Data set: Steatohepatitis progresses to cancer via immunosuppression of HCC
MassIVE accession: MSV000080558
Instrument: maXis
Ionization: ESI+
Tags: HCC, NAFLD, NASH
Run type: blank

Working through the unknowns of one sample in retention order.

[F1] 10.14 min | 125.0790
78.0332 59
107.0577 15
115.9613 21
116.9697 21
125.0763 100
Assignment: Reads as inorganic or metal-containing ion. This scan alone may not settle the call.

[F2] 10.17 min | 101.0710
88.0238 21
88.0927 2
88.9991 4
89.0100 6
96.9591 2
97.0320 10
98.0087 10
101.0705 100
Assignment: C4H9N2O+; most likely C4H8N2O as [M+H]+. No structure assigned.

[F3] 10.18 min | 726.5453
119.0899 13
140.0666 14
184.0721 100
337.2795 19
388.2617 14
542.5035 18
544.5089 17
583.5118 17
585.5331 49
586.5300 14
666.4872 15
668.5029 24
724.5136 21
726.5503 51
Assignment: Ion formula probably C41H77NO7P+. This scan alone may not settle the call.
Peak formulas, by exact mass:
  726.5503: C41H77NO7P+ precursor
  668.5029: C38H71NO6P+ (C3H6O lost)
  666.4872: C38H69NO6P+ (C3H8O lost)
  586.5300: C35H73NO3P+
  585.5331: C36H74O3P+
  583.5118: C39H67O3+
  544.5089: C36H66NO2+
  184.0721: C5H15NO4P+

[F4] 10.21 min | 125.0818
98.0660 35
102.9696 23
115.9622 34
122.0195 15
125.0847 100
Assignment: Ion formula probably C5H9N4+. This scan alone may not settle the call.

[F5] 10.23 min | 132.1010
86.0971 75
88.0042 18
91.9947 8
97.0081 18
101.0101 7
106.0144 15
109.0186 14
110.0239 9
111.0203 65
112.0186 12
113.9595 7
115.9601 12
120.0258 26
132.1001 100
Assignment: No formula scored well. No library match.

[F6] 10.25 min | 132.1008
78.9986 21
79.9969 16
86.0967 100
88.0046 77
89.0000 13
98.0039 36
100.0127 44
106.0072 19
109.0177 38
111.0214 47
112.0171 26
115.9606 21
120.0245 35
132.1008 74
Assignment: The ion is C6H14NO2+. This scan alone may not settle the call. Much of the strong signal is not assigned to this ion.

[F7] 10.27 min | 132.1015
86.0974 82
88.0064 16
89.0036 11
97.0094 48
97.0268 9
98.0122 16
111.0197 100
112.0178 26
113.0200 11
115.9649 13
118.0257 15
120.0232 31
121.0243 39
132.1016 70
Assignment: The ion is C6H14NO2+. Much of the strong signal is not assigned to this ion.

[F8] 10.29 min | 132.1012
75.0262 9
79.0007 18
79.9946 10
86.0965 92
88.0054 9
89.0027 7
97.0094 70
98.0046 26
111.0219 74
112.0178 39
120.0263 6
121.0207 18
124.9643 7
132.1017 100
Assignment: [M+H]+ of C6H13NO2; a weak lead is Leucine, CC(C)CC(N)C(=O)O or something close to it. Much of the strong signal is not assigned to this ion.

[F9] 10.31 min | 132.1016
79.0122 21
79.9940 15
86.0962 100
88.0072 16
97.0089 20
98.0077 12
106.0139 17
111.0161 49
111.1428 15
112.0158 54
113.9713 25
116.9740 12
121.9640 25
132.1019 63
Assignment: [M+H]+ of C6H13NO2; a weak lead is Leucine, CC(C)CC(N)C(=O)O or something close to it. Much of the strong signal is not assigned to this ion.

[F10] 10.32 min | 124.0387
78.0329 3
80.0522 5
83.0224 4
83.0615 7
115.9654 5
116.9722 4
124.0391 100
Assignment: Ion formula probably C6H6NO2+. This scan alone may not settle the call.

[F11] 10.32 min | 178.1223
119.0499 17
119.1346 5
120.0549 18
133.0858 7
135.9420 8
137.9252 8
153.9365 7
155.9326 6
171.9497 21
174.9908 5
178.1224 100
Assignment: Ion formula probably C11H16NO+. This scan alone may not settle the call.

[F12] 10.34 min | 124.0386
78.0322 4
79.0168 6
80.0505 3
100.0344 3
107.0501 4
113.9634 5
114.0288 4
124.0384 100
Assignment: Tentatively nicotinic acid, O=C(O)c1cccnc1 (C6H5NO2, [M+H]+).

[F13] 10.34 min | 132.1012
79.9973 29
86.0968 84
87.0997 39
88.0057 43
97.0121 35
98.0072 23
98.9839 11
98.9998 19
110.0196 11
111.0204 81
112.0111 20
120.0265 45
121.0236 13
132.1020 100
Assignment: Ion formula probably C6H14NO2+. Much of the strong signal is not assigned to this ion.

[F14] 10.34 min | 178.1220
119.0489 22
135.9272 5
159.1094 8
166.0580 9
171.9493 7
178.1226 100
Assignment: Ion formula probably C11H16NO+.

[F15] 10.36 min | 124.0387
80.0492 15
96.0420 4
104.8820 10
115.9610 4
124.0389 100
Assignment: [M+H]+ of C6H5NO2; a weak lead is nicotinic acid, O=C(O)c1cccnc1 or something close to it.

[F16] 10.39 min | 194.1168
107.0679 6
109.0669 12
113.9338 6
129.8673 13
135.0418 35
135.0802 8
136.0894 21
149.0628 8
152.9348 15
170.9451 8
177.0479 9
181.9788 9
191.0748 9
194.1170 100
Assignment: The ion is C11H16NO2+. This scan alone may not settle the call.

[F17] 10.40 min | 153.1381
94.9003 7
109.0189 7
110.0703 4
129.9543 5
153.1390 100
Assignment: Ion formula probably C9H17N2+. This scan alone may not settle the call.

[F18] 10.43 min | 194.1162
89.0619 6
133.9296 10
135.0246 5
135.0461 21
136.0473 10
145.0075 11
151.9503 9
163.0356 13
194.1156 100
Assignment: The ion is C11H16NO2+. This scan alone may not settle the call.

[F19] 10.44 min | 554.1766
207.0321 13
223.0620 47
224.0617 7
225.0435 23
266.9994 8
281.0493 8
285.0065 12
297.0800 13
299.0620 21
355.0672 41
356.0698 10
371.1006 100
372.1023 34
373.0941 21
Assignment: Reads as siloxane background ion.

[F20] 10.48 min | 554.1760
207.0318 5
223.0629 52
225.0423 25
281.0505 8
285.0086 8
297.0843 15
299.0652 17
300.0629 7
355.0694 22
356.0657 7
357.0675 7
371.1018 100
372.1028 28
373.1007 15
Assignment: Reads as siloxane background ion.

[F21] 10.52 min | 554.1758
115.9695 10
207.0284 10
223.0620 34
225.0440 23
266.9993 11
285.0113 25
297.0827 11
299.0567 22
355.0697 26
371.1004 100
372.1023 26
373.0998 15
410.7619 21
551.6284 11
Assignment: Reads as siloxane background ion. This scan alone may not settle the call.

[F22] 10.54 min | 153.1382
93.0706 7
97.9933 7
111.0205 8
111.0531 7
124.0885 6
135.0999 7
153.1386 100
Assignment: Ion formula probably C9H17N2+. This scan alone may not settle the call.

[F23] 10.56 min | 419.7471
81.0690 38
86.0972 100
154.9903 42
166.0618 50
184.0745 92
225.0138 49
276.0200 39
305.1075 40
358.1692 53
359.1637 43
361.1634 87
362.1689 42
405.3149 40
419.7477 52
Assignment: No formula scored well. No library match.

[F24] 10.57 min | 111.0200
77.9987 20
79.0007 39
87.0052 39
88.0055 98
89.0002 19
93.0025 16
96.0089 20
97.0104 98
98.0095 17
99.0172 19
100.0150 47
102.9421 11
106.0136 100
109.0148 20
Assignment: No formula scored well. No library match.

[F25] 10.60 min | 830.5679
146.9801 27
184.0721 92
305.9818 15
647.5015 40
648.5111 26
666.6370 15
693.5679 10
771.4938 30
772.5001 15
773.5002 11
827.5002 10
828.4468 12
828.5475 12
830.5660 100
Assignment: Ion formula probably C46H82NNaO8P+.
Peak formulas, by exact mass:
  830.5660: C46H82NNaO8P+ precursor
  773.5002: C43H75NaO8P+ (C3H7N lost)
  771.4938: C43H73NaO8P+ (C3H9N lost)

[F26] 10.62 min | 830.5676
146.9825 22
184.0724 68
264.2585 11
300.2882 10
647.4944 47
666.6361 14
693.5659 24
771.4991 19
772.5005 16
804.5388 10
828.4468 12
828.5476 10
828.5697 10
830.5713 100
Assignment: The ion is C46H82NNaO8P+. Class: Glycerophospholipids. This scan alone may not settle the call.
Peak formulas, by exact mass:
  830.5713: C46H82NNaO8P+ precursor
  771.4991: C43H73NaO8P+ (C3H9N lost)
  300.2882: C18H38NO2+

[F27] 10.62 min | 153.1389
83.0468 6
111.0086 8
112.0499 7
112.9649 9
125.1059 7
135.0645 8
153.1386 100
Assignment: The ion is C9H17N2+. This scan alone may not settle the call.

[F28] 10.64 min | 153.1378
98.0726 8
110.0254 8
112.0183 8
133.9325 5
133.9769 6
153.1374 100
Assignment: The ion is C9H17N2+. This scan alone may not settle the call.

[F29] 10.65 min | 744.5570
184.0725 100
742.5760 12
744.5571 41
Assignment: Ion formula probably C41H79NO8P+.
Peak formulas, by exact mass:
  744.5571: C41H79NO8P+ precursor
  184.0725: C5H15NO4P+
